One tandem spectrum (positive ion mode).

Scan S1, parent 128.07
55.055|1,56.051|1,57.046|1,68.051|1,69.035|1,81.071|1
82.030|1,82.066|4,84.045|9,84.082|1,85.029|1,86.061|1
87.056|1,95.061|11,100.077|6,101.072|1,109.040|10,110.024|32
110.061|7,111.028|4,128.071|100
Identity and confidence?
Fragments with one fitting formula: 110.061 C6H8NO+, 100.077 C5H10NO+, 84.045 C4H6NO+, 82.066 C5H8N+. Often a marker: 84.045 (glutamate or glutamine fragment); isomers are possible. Formula: undetermined. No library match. RT = 165 s

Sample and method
Instrument: Q Exactive
Preparation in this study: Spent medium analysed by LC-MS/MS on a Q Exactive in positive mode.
Material: spent medium
Treatment: no bacteria (control)
Method: Q Exactive, positive mode, LC-MS/MS
Run type: medium control
Study: Avena isolates exudates uptake
Repository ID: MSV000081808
